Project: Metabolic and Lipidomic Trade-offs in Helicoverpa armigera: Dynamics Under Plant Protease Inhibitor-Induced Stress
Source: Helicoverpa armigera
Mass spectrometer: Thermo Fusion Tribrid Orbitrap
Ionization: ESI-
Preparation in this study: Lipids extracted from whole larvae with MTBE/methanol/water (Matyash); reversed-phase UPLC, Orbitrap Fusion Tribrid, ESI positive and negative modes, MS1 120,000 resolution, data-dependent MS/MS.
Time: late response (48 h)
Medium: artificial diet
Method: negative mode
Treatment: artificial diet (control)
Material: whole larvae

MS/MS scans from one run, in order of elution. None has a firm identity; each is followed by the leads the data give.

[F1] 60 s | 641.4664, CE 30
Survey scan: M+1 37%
VS > 60 %: 329.233 [C18H33O5-]
M 5–25 %: 311.223 [C18H31O4-], 331.250 [C18H35O5-]
W ≤ 5 %: 171.102
Identity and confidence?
Best ion formula, uncertain: C36H65O9-. Confidence 0.54.

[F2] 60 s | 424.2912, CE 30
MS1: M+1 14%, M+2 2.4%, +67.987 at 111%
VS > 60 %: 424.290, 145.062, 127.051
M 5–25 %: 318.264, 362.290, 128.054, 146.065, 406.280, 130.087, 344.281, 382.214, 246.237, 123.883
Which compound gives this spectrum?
C23H39N2O5-; most likely C23H40N2O5 as [M-H]-. No structure assigned. Class: Carboxylic acids and derivatives. The selected precursor is its M+1 isotope peak. Confidence 0.92.

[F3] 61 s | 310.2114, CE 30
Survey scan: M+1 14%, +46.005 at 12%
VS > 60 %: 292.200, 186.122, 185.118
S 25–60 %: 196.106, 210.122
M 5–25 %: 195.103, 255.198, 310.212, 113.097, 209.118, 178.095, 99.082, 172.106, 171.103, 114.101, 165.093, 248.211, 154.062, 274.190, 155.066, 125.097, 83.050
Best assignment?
Composition C18H29O4-; not identified further. The selected precursor is its M+1 isotope peak.

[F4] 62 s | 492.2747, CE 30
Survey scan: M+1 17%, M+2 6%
VS > 60 %: 295.228 [C18H31O3-], 492.273 [C23H43NO8P- (precursor)]
M 5–25 %: 277.217 [C18H29O2-], 152.996 [C3H6O5P-], 171.006 [C3H8O6P-], 78.959 [O3P-], 171.102 [C9H15O3-], 418.237 [C20H37NO6P- loss of C3H6O2]
W ≤ 5 %: 214.048 [C5H13NO6P-], 195.139, 139.007, 100.934, 154.062, 89.024, 101.933, 146.054, 415.331, 448.306, 438.226, 479.272, 238.232, 418.162
What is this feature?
Tentatively the lipid LPE 18:2;O (C23H44NO8P, [M-H]-). Confidence 0.88.

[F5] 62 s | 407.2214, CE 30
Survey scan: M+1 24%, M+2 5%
VS > 60 %: 96.969 [H2O4P-], 78.959 [O3P-]
M 5–25 %: 407.219 [C19H36O7P- (precursor)], 110.985 [CH4O4P-], 311.222 [C18H31O4- loss of CH5O3P], 329.232, 396.800
W ≤ 5 %: 144.999, 179.853, 231.150, 151.174
What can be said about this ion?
C19H36O7P-; most likely C19H37O7P as [M-H]-. No structure assigned. Confidence 0.76.

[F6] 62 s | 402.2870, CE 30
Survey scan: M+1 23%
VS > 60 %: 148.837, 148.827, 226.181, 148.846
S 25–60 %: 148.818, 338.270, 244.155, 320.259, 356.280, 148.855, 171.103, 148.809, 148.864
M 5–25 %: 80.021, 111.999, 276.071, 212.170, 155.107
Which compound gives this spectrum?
Best ion formula, uncertain: C21H40NO6-. Some main peaks are unassigned, so the spectrum may be mixed.

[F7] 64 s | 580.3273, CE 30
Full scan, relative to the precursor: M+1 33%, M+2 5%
VS > 60 %: 295.228 [C18H31O3-]
S 25–60 %: 520.304 [C25H47NO8P- loss of C2H4O2]
M 5–25 %: 277.217 [C18H29O2-], 329.233 [C18H33O5-]
W ≤ 5 %: 242.080 [C7H17NO6P-], 171.102 [C9H15O3-], 351.216, 224.069
Identity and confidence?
Tentatively the lipid LPC 18:2;O (C26H50NO8P, [M+HCOO]-). Confidence 0.94.

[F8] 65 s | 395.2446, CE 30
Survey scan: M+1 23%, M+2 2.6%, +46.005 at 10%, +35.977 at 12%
VS > 60 %: 277.181 [C17H25O3-], 395.244 [C22H35O6- (precursor)]
S 25–60 %: 135.066 [C5H11O4-], 177.077 [C7H13O5-]
M 5–25 %: 147.066 [C6H11O4-], 259.171 [C17H23O2-], 78.959, 311.223 [C18H31O4- loss of C4H4O2], 205.160 [C14H21O-]
W ≤ 5 %: 327.217, 293.212, 171.103
What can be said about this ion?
Tentatively CC(C)(C)c1cc(CCC(=O)OCC(CO)(CO)CO)cc(C(C)(C)C)c1O (C22H36O6, [M-H]-). Confidence 0.67.
Chance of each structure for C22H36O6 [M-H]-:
- CC(C)(C)c1cc(CCC(=O)OCC(CO)(CO)CO)cc(C(C)(C)C)c1O 0.67
- something else 0.33

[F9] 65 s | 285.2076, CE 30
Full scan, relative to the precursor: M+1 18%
VS > 60 %: 285.207 [C16H29O4- (precursor)], 155.108 [C9H15O2-]
S 25–60 %: 267.197 [C16H27O3- loss of H2O], 129.092 [C7H13O2-]
M 5–25 %: 185.118 [C10H17O3-], 249.186 [C16H25O2- loss of 2 H2O], 173.082 [C8H13O4-], 99.081 [C6H11O-], 155.071 [C8H11O3-], 167.108 [C10H15O2-], 97.066 [C6H9O-], 137.061 [C8H9O2-], 127.076 [C7H11O2-], 143.071 [C7H11O3-], 171.103 [C9H15O3-]
W ≤ 5 %: 111.081 [C7H11O-], 283.191, 113.097, 223.207, 255.197, 141.128, 239.201
Annotation?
Tentatively the lipid FA 16:1;O2 (C16H30O4, [M-H]-). Confidence 0.50.

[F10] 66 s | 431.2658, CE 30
VS > 60 %: 395.244 [C22H35O6- loss of 2 H2O]
M 5–25 %: 311.223 [C18H31O4-], 148.830, 431.264 [C22H39O8- (precursor)], 177.076 [C7H13O5-], 148.840, 148.848, 277.181, 148.822, 148.856, 148.814, 159.894, 89.024 [C3H5O3-], 293.211 [C18H29O3-]
W ≤ 5 %: 148.889, 297.235, 135.066, 297.677, 219.060
What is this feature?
Best ion formula, uncertain: C22H39O8-. A better scan would help confirm this. Confidence 0.72. The spectrum may be mixed.

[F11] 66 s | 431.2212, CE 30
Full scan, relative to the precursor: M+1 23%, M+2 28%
VS > 60 %: 395.244 [C22H35O6- loss of HCl]
M 5–25 %: 311.223 [C18H31O4-], 277.181 [C17H25O3-], 177.076 [C7H13O5-], 89.024 [C3H5O3-]
W ≤ 5 %: 136.128, 147.066 [C6H11O4-], 392.970, 99.925, 269.213 [C16H29O3-], 129.073, 100.933, 75.893, 257.229, 274.865
Which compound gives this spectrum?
C22H36ClO6-; most likely C22H36O6 as [M+Cl]-. No structure assigned. Confidence 0.74.
Chance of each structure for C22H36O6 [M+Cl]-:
- CC(C)(C)c1cc(CCC(=O)OCC(CO)(CO)CO)cc(C(C)(C)C)c1O 0.51
- CC(C)(C)c1cc(CCC(=O)C(O)C(CO)(CO)CO)cc(C(C)(C)C)c1O 0.04
- CCCCc1cc(CCC(=O)OCC(CO)(CO)CO)cc(CCCC)c1O 0.03
- something else 0.42

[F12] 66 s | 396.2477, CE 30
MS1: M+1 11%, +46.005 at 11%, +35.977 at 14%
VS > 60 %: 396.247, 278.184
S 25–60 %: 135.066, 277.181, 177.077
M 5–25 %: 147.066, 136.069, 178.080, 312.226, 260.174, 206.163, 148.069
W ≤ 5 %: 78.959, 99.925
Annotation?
Best ion formula, uncertain: C22H35O6-. The selected precursor is its M+1 isotope peak. Confidence 0.82.

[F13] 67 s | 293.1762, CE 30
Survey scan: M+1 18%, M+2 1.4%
VS > 60 %: 221.155 [C14H21O2- loss of C3H4O2], 236.105 [C13H16O4-•]
S 25–60 %: 220.147 [C14H20O2-•]
M 5–25 %: 293.179
W ≤ 5 %: 192.115
Which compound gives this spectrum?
Tentatively CC(C)(C)C1=CC(O)(CCC(=O)O)C=C(C(C)(C)C)C1=O or a related isomer (C17H26O4, [M-H]-). Class: Prenol lipids. Confidence 0.52.
Chance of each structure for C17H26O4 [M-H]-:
- CC(C)(C)C1=CC(O)(CCC(=O)O)C=C(C(C)(C)C)C1=O 0.34
- 2-(3,5-ditert-butyl-4-hydroxyphenoxy)propanoic acid, CC(Oc1cc(C(C)(C)C)c(O)c(C(C)(C)C)c1)C(=O)O 0.10
- something else 0.56

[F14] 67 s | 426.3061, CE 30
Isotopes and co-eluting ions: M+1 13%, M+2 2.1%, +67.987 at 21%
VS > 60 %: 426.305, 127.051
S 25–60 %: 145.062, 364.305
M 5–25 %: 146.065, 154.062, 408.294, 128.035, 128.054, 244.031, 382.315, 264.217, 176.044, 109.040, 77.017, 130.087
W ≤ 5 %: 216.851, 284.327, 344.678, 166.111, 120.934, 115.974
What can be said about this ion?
C23H41N2O5-; most likely C23H42N2O5 as [M-H]-. No structure assigned. Class: Carboxylic acids and derivatives. The selected precursor is its M+1 isotope peak. Confidence 0.93.

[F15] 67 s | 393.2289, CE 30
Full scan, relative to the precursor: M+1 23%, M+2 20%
VS > 60 %: 393.228 [C22H33O6- (precursor)]
S 25–60 %: 257.155 [C17H21O2-]
M 5–25 %: 78.959, 96.970
W ≤ 5 %: 231.175 [C16H23O-], 277.180 [C17H25O3-], 257.176 [C14H25O4-], 201.112, 344.351, 260.870, 171.986, 291.197, 127.950, 342.923
Which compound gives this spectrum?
Best ion formula, uncertain: C22H33O6-. Confidence 0.52.

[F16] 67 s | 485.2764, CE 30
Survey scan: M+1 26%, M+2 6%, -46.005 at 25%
VS > 60 %: 89.024 [C3H5O3-], 395.244 [C22H35O6- loss of C3H6O3]
M 5–25 %: 277.181 [C17H25O3-], 173.081 [C8H13O4-], 112.985, 177.076 [C7H13O5-], 133.014 [C4H5O5-]
W ≤ 5 %: 100.933, 199.170 [C12H23O2-], 154.062, 329.233, 126.905, 214.147, 425.455, 424.254, 177.950, 75.902
Annotation?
Best ion formula, uncertain: C25H41O9-. Another ion of the same compound would help confirm this. Confidence 0.53.

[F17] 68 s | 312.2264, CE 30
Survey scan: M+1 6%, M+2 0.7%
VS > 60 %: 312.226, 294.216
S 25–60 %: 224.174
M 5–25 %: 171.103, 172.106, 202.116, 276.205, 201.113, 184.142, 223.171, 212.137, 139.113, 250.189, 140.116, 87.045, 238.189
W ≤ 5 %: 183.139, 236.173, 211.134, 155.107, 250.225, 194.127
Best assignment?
Composition C18H31O4-; not identified further. The selected precursor is its M+1 isotope peak.

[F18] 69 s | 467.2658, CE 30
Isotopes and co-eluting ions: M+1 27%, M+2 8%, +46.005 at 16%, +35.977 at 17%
VS > 60 %: 277.181 [C17H25O3-]
S 25–60 %: 331.249 [C18H35O5-], 353.231, 154.062, 89.024 [C3H5O3-], 347.222 [C21H31O4-], 297.208 [C17H29O4-], 399.191, 369.229 [C20H33O6- loss of C5H6O2], 449.256 [C25H37O7- loss of H2O]
M 5–25 %: 449.289, 446.222, 339.217 [C19H31O5-], 289.950
Which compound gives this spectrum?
Best ion formula, uncertain: C25H39O8-. A better scan would help confirm this. Confidence 0.72.

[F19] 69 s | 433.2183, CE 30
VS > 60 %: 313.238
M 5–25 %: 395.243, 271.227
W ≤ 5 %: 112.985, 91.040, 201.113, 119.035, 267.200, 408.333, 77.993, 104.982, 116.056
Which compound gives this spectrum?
Best ion formula, uncertain: C22H36ClO6-. The selected precursor is its M+2 isotope peak. Confidence 0.70. The spectrum may be mixed.

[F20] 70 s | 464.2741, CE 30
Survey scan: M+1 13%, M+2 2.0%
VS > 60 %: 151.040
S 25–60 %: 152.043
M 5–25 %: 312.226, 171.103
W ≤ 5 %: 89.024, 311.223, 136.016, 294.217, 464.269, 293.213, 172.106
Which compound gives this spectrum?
C26H39O7-; most likely C26H40O7 as [M-H]-. No structure assigned. The selected precursor is its M+1 isotope peak. Confidence 0.80.

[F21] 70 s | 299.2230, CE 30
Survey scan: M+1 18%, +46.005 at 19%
VS > 60 %: 299.223 [C17H31O4- (precursor)]
S 25–60 %: 169.123 [C10H17O2-], 129.092 [C7H13O2-]
M 5–25 %: 281.212 [C17H29O3- loss of H2O], 181.123 [C11H17O2-], 263.202 [C17H27O2- loss of 2 H2O], 183.139 [C11H19O2-], 187.097 [C9H15O4-], 99.081 [C6H11O-], 171.102 [C9H15O3-], 115.076 [C6H11O2-], 127.113 [C8H15O-]
W ≤ 5 %: 127.076 [C7H11O2-], 199.134 [C11H19O3-], 201.113 [C10H17O4- loss of C7H14], 125.097 [C8H13O-], 245.842, 232.878, 151.076 [C9H11O2-], 83.974
Annotation?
Tentatively the lipid FA 17:1;O2 (C17H32O4, [M-H]-). Confidence 0.67.

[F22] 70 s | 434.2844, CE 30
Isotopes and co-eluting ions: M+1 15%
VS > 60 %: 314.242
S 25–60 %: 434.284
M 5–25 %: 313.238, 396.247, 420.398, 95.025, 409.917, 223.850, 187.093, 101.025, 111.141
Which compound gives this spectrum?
Composition C22H41O8-; not identified further. The selected precursor is its M+1 isotope peak.
